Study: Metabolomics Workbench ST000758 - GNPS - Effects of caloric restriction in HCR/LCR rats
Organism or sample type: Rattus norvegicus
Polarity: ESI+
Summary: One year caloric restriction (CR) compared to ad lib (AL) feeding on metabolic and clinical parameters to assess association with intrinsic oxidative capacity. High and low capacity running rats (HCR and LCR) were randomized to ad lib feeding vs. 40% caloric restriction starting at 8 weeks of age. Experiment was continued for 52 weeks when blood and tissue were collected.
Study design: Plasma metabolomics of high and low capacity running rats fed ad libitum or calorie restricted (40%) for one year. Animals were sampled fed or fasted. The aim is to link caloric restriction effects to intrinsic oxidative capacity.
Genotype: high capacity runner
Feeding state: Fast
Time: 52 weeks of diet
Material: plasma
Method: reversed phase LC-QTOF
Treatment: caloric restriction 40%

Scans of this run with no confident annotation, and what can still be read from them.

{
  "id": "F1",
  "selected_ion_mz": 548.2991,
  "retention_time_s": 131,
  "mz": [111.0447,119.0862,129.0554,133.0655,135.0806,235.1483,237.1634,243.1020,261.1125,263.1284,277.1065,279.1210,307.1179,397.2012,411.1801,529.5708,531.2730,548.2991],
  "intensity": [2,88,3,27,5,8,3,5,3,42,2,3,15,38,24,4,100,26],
  "ann": ["","C9H11+","","C9H9O+","C9H11O+","C18H19+","","C15H15O3+","","C15H19O4+","","","C16H19O6+","C24H29O5+","C24H27O6+","","C33H39O6+","C33H42NO6+ precursor"]
}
Ion C33H42NO6+, likely [M+NH4]+ of C33H38O6; structure open. Estimated probability 0.89.

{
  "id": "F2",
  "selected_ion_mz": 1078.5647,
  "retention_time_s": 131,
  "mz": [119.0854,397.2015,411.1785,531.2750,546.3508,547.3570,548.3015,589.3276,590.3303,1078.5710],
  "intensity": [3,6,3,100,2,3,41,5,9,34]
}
Ion formula probably C66H80NO12+. Another ion of the same compound would help confirm this. Some main peaks are unassigned, so the spectrum may be mixed.

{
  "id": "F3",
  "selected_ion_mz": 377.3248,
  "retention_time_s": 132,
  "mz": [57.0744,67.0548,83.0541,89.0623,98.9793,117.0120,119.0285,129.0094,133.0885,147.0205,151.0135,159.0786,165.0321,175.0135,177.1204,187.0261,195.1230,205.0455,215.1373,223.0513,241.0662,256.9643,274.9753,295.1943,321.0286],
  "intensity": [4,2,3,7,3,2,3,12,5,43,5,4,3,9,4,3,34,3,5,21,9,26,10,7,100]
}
Ion formula probably C21H45O5+.

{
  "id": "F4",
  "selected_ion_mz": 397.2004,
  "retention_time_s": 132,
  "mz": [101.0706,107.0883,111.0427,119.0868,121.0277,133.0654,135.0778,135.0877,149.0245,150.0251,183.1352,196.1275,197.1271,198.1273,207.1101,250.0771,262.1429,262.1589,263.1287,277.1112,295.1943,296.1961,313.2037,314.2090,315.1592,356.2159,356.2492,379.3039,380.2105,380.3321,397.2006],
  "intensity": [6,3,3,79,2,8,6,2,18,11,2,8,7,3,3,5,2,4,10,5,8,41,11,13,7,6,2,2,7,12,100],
  "ann": ["","","","C9H11+","","C9H9O+","","","C8H5O3+","","","","","","","","","","C15H19O4+","","","","","","C19H23O4+","","","","","","C24H29O5+ precursor"]
}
Ion C24H29O5+, likely [M+H]+ of C24H28O5; structure open. This scan alone may not settle the call. Estimated probability 0.79.
Candidates for C24H30O6 [M+H-H2O]+, with the chance of each: Dimethyldibenzylidene sorbitol, Cc1ccc(C2OC3COC(c4ccc(C)c(C)c4)OC3C(C(O)CO)O2)cc1C, p=17% | Cc1ccc(C)c(C2OC3COC(c4cc(C)ccc4C)OC3C(C(O)CO)O2)c1, p=4% | none of these, p=79%

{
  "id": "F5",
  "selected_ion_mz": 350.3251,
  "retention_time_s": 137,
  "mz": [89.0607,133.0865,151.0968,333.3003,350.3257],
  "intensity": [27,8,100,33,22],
  "ann": ["","","C6H15O4+","C19H41O4+","C19H44NO4+ precursor"]
}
Tentatively 2-[2-(2-tridecoxyethoxy)ethoxy]ethanol, CCCCCCCCCCCCCOCCOCCOCCO or a related isomer (C19H40O4, [M+NH4]+). Likely class: Organooxygen compounds. Estimated probability 0.51.
Candidates for C19H40O4 [M+NH4]+, with the chance of each: 2-[2-(2-tridecoxyethoxy)ethoxy]ethanol, CCCCCCCCCCCCCOCCOCCOCCO, p=51% | none of these, p=49%

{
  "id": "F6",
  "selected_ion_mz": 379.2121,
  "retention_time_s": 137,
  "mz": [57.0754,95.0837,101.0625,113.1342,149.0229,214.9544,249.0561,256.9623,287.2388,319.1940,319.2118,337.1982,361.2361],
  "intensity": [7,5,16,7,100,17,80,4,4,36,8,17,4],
  "ann": ["","","","C8H17+","C8H5O3+","","","","","C19H27O4+","","",""]
}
Ion formula probably C21H31O6+. Another ion of the same compound would help confirm this. Estimated probability 0.69.

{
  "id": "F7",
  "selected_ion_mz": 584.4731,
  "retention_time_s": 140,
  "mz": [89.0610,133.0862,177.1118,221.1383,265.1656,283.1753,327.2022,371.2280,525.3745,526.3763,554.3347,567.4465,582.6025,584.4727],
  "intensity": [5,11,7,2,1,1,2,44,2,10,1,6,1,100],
  "ann": ["C4H9O2+","C6H13O3+","C8H17O4+","C10H21O5+","","","C14H31O8+","C16H35O9+","","","","C30H63O9+","","C30H66NO9+ precursor"]
}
Tentatively CCCCCCCCCCCCCCOCCOCCOCCOCCOCCOCCOCCOCCO or a related isomer (C30H62O9, [M+NH4]+). Likely class: Organooxygen compounds. Estimated probability 0.51.
Candidates for C30H62O9 [M+NH4]+, with the chance of each: CCCCCCCCCCCCCCOCCOCCOCCOCCOCCOCCOCCOCCO, p=39% | CCCCCCCCCCCCC(C)OCCOCCOCCOCCOCCOCCOCCOCCO (in silico), p=5% | none of these, p=56%

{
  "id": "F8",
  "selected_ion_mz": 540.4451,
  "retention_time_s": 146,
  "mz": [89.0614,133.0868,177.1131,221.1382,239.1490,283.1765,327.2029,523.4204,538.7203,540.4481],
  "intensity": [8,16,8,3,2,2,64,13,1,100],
  "ann": ["","","","","","","C14H31O8+","C28H59O8+","","C28H62NO8+ precursor"]
}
Ion C28H62NO8+, likely [M+NH4]+ of C28H58O8; structure open. Estimated probability 0.87.
Candidates for C28H58O8 [M+NH4]+, with the chance of each: CCCCCCCCCCCCCCOCCOCCOCCOCCOCCOCCOCCO, p=26% | CCCCCCCCCCCCC(C)OCCOCCOCCOCCOCCOCCOCCO (in silico), p=6% | none of these, p=68%

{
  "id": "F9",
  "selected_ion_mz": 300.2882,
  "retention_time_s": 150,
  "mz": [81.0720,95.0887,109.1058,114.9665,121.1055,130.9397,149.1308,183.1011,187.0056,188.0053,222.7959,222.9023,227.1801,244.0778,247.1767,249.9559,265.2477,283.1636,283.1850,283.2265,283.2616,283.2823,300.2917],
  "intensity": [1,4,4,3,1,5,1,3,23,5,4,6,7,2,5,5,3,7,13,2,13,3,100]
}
Ion formula probably C18H38NO2+.

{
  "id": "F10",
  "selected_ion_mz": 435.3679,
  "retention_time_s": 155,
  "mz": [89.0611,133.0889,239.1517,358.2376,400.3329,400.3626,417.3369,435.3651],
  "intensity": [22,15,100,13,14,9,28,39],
  "ann": ["","","C10H23O6+","","","","","C24H51O6+ precursor"]
}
Tentatively CCCCCCCCCCCCCCOCCOCCOCCOCCOCCO or a related isomer (C24H50O6, [M+H]+). Likely class: Organooxygen compounds. Estimated probability 0.52.
Candidates for C24H50O6 [M+H]+, with the chance of each: CCCCCCCCCCCCCCOCCOCCOCCOCCOCCO, p=52% | none of these, p=48%

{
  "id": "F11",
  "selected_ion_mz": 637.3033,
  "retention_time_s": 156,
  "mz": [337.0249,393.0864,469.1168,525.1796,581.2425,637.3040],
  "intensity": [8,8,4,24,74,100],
  "ann": ["","C15H23O8P2+","C21H27O8P2+","C25H35O8P2+","C29H43O8P2+","C33H51O8P2+ precursor"]
}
Ion formula probably C33H51O8P2+. Another ion of the same compound would help confirm this. Estimated probability 0.76.

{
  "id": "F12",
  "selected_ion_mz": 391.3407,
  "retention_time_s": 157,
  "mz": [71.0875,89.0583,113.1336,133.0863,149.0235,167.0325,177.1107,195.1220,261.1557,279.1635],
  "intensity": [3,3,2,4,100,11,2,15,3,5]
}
Ion formula C22H47O5+; adduct and structure open. Another ion of the same compound would help confirm this.

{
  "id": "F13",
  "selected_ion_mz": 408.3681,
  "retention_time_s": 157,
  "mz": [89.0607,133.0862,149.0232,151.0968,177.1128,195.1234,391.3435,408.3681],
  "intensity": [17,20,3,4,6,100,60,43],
  "ann": ["","","","","","C8H19O5+","C22H47O5+","C22H50NO5+ precursor"]
}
Tentatively 2-[2-[2-(2-tetradecoxyethoxy)ethoxy]ethoxy]ethanol, CCCCCCCCCCCCCCOCCOCCOCCOCCO or a related isomer (C22H46O5, [M+NH4]+). Estimated probability 0.51.
Candidates for C22H46O5 [M+NH4]+, with the chance of each: 2-[2-[2-(2-tetradecoxyethoxy)ethoxy]ethoxy]ethanol, CCCCCCCCCCCCCCOCCOCCOCCOCCO, p=51% | none of these, p=49%

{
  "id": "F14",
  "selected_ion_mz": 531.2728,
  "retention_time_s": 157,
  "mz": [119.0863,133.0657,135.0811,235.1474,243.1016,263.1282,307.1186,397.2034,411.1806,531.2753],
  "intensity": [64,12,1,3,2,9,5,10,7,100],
  "ann": ["C9H11+","C9H9O+","","C18H19+","","C15H19O4+","C16H19O6+","C24H29O5+","C24H27O6+","C33H39O6+ precursor"]
}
Ion formula probably C33H39O6+. Another ion of the same compound would help confirm this. Estimated probability 0.88.

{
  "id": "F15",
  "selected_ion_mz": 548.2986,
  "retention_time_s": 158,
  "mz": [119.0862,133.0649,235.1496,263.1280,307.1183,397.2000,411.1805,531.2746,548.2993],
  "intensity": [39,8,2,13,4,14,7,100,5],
  "ann": ["C9H11+","C9H9O+","","C15H19O4+","C16H19O6+","C24H29O5+","C24H27O6+","C33H39O6+","C33H42NO6+ precursor"]
}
Ion C33H42NO6+, likely [M+NH4]+ of C33H38O6; structure open. Estimated probability 0.90.

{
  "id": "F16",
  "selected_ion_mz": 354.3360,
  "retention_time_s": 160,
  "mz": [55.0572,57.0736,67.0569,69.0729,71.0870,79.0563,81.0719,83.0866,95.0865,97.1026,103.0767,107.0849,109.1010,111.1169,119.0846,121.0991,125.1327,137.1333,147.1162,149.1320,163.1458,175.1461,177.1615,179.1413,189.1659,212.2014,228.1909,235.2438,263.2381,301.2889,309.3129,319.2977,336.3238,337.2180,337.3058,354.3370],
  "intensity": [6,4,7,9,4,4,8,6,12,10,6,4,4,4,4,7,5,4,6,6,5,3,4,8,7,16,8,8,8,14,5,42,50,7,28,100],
  "ann": ["","","","","C5H11+","","","C6H11+","C7H11+","C7H13+","C5H11O2+","C8H11+","C8H13+","C8H15+","C9H11+","","C9H17+","C10H17+","C11H15+","C11H17+","","","","","C14H21+","C13H26NO+","","C17H31+","","C22H37+","","C22H39O+","C22H42NO+","","","C22H44NO2+ precursor"]
}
Ion formula C22H44NO2+; adduct and structure open. This scan alone may not settle the call. Estimated probability 0.98.
